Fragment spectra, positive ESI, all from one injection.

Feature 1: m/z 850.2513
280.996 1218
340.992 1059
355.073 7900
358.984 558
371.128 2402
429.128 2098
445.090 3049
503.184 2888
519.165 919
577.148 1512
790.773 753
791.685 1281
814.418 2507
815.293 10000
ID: Likely siloxane background ion. A better scan would help confirm this. RT = 16.2 min

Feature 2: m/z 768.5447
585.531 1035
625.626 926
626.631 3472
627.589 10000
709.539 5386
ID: Ion formula C43H77NO8P+; adduct and structure open. What was isolated is the M+2 isotope of that ion. RT = 19.5 min

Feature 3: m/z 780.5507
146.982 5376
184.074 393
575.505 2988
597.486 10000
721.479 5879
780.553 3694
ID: Likely formula C42H80NO8P ([M+Na]+, ion C42H80NNaO8P+). Class: Glycerophospholipids. RT = 19.3 min.
Annotated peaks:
- 146.982: C2H5NaO4P+
- 575.505: C37H67O4+
- 721.479: C39H71NaO8P+ (C3H9N lost)
- 780.553: C42H80NNaO8P+ precursor

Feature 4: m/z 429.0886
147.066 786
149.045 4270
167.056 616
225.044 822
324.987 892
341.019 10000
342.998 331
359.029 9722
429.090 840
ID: Likely siloxane background ion. RT = 16.6 min

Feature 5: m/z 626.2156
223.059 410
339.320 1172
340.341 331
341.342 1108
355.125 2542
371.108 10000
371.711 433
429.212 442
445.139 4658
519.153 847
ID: Likely siloxane background ion. A better scan would help confirm this. RT = 16.5 min

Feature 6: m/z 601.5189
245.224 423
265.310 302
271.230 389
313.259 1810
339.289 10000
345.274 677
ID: Best ion formula, uncertain: C39H69O4+. RT = 16.4 min

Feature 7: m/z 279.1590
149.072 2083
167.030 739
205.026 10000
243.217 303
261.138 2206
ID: Ion formula C16H23O4+; adduct and structure open. A better scan would help confirm this. Some main peaks are unassigned, so the spectrum may be mixed. RT = 17.1 min

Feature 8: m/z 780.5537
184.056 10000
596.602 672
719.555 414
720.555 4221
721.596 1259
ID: Best ion formula, uncertain: C44H79NO8P+. A better scan would help confirm this. RT = 17.8 min

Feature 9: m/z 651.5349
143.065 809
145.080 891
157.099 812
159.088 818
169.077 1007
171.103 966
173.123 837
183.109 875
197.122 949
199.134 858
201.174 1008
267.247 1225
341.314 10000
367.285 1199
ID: Ion formula C43H71O4+; adduct and structure open. A better scan would help confirm this. Some main peaks are unassigned, so the spectrum may be mixed. RT = 17.1 min

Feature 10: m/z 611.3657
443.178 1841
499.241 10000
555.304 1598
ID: Best ion formula, uncertain: C40H52O3P+. Class: Benzene and substituted derivatives. RT = 16.1 min.
Annotated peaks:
- 443.178: C28H28O3P+ (C12H24 lost)
- 499.241: C32H36O3P+ (C8H16 lost)
- 555.304: C36H44O3P+ (C4H8 lost)
Chance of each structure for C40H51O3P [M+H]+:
- CC(C)(C)c1ccc(OP(Oc2ccc(-c3ccccc3)cc2)Oc2ccc(C(C)(C)C)cc2C(C)(C)C)c(C(C)(C)C)c1 (in silico): 10%
- something else: 90%

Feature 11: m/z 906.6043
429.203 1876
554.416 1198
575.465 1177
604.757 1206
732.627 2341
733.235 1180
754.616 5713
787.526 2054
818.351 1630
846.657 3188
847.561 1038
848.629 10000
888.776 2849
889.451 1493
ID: Best ion formula, uncertain: C47H89NO13P+. A better scan would help confirm this. RT = 18.8 min

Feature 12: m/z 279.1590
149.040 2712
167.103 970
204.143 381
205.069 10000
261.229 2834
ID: Best ion formula, uncertain: C16H23O4+. A better scan would help confirm this. Some main peaks are unassigned, so the spectrum may be mixed. RT = 16.4 min

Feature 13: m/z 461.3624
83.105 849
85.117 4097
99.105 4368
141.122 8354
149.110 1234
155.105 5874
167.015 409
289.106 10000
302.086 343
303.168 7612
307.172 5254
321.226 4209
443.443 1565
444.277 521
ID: Best ion formula, uncertain: C29H49O4+. A better scan would help confirm this. Some main peaks are unassigned, so the spectrum may be mixed. RT = 16.5 min

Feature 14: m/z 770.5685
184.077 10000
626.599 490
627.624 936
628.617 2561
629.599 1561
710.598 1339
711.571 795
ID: Best ion formula, uncertain: C43H81NO8P+. RT = 19.6 min.
Annotated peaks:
- 184.077: C12H10NO+
- 711.571: C42H80O6P+ (CHNO2 lost)

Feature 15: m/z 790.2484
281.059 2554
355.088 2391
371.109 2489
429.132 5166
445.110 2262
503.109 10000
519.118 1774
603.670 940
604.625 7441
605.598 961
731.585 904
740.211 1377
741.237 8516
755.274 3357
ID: Likely siloxane background ion. A better scan would help confirm this. RT = 17.4 min

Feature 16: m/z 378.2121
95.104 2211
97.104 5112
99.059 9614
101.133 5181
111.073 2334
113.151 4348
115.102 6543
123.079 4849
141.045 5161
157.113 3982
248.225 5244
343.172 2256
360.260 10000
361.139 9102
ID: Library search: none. No confident formula. Small ions: 141.045 C9H5N2+, 101.133 C7H17+. RT = 16.2 min

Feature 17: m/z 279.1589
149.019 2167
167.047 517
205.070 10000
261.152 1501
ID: Likely formula C16H22O4 ([M+H]+, ion C16H23O4+). Some main peaks are unassigned, so the spectrum may be mixed. RT = 20.1 min

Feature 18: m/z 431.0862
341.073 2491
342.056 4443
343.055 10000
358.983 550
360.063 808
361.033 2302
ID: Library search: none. Formula candidates: C18H24ClN2O4S2+, score 0.14. RT = 16.6 min

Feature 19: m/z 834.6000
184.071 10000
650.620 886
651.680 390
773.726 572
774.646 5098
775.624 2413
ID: Best ion formula, uncertain: C48H85NO8P+. A better scan would help confirm this. RT = 20.1 min

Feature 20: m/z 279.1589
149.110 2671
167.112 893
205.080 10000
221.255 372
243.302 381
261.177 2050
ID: Ion formula C16H23O4+; adduct and structure open. A better scan would help confirm this. Some main peaks are unassigned, so the spectrum may be mixed. RT = 18.3 min

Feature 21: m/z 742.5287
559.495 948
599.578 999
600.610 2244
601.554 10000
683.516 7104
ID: Best ion formula, uncertain: C41H75NO8P+. What was isolated is the M+2 isotope of that ion. RT = 19.5 min

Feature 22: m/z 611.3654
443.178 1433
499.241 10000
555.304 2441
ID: Best ion formula, uncertain: C40H52O3P+. Class: Benzene and substituted derivatives. RT = 16.7 min.
Annotated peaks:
- 443.178: C28H28O3P+ (C12H24 lost)
- 499.241: C32H36O3P+ (C8H16 lost)
- 555.304: C36H44O3P+ (C4H8 lost)
Chance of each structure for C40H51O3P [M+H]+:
- CC(C)(C)c1ccc(OP(Oc2ccc(-c3ccccc3)cc2)Oc2ccc(C(C)(C)C)cc2C(C)(C)C)c(C(C)(C)C)c1 (in silico): 10%
- something else: 90%

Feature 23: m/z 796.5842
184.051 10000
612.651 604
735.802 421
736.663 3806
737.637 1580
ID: Best ion formula, uncertain: C45H83NO8P+. Class: Glycerophospholipids. A better scan would help confirm this. RT = 20.0 min

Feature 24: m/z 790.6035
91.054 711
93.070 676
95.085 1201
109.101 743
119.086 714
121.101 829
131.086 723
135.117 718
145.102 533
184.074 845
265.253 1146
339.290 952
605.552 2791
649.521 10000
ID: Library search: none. No confident formula. Small ions: 145.102 C11H13+, 135.117 C10H15+, 131.086 C10H11+, 121.101 C9H13+, 119.086 C9H11+, 109.101 C8H13+, 95.085 C7H11+, 93.070 C7H9+, 91.054 C7H7+. RT = 19.1 min

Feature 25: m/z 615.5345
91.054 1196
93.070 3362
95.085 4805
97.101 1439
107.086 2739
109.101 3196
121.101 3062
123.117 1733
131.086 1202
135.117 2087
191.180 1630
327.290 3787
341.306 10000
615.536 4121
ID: Best ion formula, uncertain: C40H71O4+. Class: Glycerolipids. RT = 17.7 min.
Annotated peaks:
- 91.054: C7H7+
- 93.070: C7H9+
- 95.085: C7H11+
- 97.101: C7H13+
- 107.086: C8H11+
- 109.101: C8H13+
- 121.101: C9H13+
- 123.117: C9H15+
- 131.086: C10H11+
- 135.117: C10H15+
- 191.180: C14H23+
- 327.290: C20H39O3+
- 341.306: C21H41O3+
- 615.536: C40H71O4+ precursor

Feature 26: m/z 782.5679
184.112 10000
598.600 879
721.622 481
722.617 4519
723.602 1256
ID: Tentatively the lipid PC 36:4 (C44H80NO8P, [M+H]+). RT = 19.3 min.
Annotated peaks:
- 184.112: C13H14N+

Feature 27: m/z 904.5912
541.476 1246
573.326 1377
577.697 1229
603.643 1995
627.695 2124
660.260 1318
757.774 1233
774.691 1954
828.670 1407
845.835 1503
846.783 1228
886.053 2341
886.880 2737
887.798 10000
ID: Best ion formula, uncertain: C47H87NO13P+. Some main peaks are unassigned, so the spectrum may be mixed. RT = 17.3 min

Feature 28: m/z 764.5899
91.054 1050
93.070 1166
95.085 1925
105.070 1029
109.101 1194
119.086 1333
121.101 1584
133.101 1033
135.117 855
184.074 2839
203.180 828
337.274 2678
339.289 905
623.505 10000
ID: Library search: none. No confident formula. Small ions: 135.117 C10H15+, 133.101 C10H13+, 121.101 C9H13+, 119.086 C9H11+, 109.101 C8H13+, 105.070 C8H9+, 95.085 C7H11+, 93.070 C7H9+, 91.054 C7H7+. RT = 18.5 min

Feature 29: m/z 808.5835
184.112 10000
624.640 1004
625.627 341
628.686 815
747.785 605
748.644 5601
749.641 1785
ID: Tentatively the lipid PC 38:5 (C46H82NO8P, [M+H]+). A better scan would help confirm this. RT = 19.5 min.
Annotated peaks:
- 184.112: C13H14N+

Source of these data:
Source: Homo sapiens
Instrument: LTQ Orbitrap Velos
Time: 72 h
Method: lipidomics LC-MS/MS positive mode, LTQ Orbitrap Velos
Treatment: Ebola virus infection
Extract: chloroform/methanol lipid phase (MPLEx)
Material: hepatocarcinoma cell line cells
Study: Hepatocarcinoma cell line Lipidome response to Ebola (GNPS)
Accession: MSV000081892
